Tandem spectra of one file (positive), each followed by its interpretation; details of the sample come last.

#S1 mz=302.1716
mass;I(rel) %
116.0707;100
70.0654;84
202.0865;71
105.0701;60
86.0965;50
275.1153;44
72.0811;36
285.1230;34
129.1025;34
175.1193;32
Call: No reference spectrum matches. No formula scored well. By mass alone: 129.1025 C6H13N2O+, 116.0707 C5H10NO2+, 105.0701 C8H9+, 86.0965 C5H12N+, 72.0811 C4H10N+, 70.0654 C4H8N+. Possible markers: 86.0965 (leucine or isoleucine immonium), 70.0654 (proline immonium). Observed at 71 s.

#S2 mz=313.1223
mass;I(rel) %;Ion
104.0529;100;C4H10NS+
116.0707;62;C5H10NO2+
118.0864;54;C5H12NO2+
136.0760;54;C8H10NO+
56.0499;43;C3H6N+
72.0810;38;C4H10N+
171.1493;33;
195.0656;30;C10H11O4+
101.0598;20;C5H9O2+
182.0814;18;C9H12NO3+
Call: Tentatively Methionyl-tyrosine, CSCCC(N)C(=O)NC(Cc1ccc(O)cc1)C(=O)O or a related isomer (C14H20N2O4S, [M+H]+). Likely class: Carboxylic acids and derivatives. Observed at 58 s.
Structure candidates for C14H20N2O4S [M+H]+, most likely first: Methionyl-tyrosine, CSCCC(N)C(=O)NC(Cc1ccc(O)cc1)C(=O)O, p=0.58; something else, p=0.42

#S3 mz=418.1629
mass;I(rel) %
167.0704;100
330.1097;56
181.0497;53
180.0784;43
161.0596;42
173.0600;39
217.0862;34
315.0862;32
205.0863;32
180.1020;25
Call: Likely calcium adduct ion: CaC16H30N2O8+. Observed at 209 s.

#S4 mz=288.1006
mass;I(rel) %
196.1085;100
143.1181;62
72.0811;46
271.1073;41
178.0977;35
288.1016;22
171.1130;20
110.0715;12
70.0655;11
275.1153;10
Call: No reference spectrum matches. No formula scored well. By mass alone: 171.1130 C8H15N2O2+, 143.1181 C7H15N2O+, 110.0715 C5H8N3+, 72.0811 C4H10N+, 70.0655 C4H8N+. Observed at 60 s.

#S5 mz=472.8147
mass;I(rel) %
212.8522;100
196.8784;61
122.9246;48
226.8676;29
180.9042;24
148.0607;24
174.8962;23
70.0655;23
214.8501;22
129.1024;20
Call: Likely inorganic or metal-containing ion. Observed at 15 s.

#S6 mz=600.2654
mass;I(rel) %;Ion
249.1121;100;C14H17O4+
86.0965;16;
250.1153;12;
172.0716;8;
70.0654;7;
120.0810;7;
72.0810;5;
127.0505;4;
155.0452;3;
426.2461;3;
Call: Tentatively Lyoniresinol 9'-glucoside, COc1cc(C2c3c(cc(OC)c(O)c3OC)CC(CO)C2COC2OC(CO)C(O)C(O)C2O)cc(OC)c1O or a related isomer (C28H38O13, [M+NH4]+). Likely class: Lignan glycosides. Observed at 161 s.
Structure candidates for C28H38O13 [M+NH4]+, most likely first: Lyoniresinol 9'-glucoside, COc1cc(C2c3c(cc(OC)c(O)c3OC)CC(CO)C2COC2OC(CO)C(O)C(O)C2O)cc(OC)c1O, p=0.65; Lyoniresinol 9-glucoside, COc1cc(C2c3c(cc(OC)c(O)c3OC)CC(COC3OC(CO)C(O)C(O)C3O)C2CO)cc(OC)c1O, p=0.03; COc1cc(C2c3c(cc(OC)c(OC)c3O)CC(CO)C2COC2OC(CO)C(O)C(O)C2O)cc(OC)c1O, p=0.03; something else, p=0.29

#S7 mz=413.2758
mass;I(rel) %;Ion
187.1080;100;C8H15N2O3+
70.0654;52;C4H8N+
86.0965;27;C5H12N+
188.1114;9;
199.1808;7;C11H23N2O+
229.1547;4;
72.0811;3;
215.1389;3;
227.1752;2;
84.0810;2;
Call: Tentatively CCC(C)C(NC(=O)C(N)CC(C)C)C(=O)N1CCCC1C(=O)NC(C)C(=O)O or a related isomer (C20H36N4O5, [M+H]+). Likely class: Polypeptides. Observed at 144 s.
Structure candidates for C20H36N4O5 [M+H]+, most likely first: CCC(C)C(NC(=O)C(N)CC(C)C)C(=O)N1CCCC1C(=O)NC(C)C(=O)O, p=0.18; CCC(C)C(N)C(=O)NC(C(=O)N1CCCC1C(=O)NC(C)C(=O)O)C(C)CC (in silico), p=0.06; something else, p=0.76

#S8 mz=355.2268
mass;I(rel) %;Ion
355.2264;100;C23H31O3+ (precursor)
91.0574;70;
73.0471;53;
273.1847;33;C18H25O2+ (C5H6O lost)
81.0337;33;C5H5O+
171.1169;28;C13H15+
157.1012;23;C12H13+
145.1013;22;C11H13+
95.0492;22;C6H7O+
203.1070;20;C13H15O2+
Call: Tentative composition C23H31O3+. Observed at 244 s.

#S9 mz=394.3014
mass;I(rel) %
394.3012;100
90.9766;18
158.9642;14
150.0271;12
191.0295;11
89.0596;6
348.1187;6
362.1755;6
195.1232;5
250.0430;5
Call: Tentative composition C22H42NaO4+. The selected precursor is its M+1 isotope peak. Observed at 450 s.
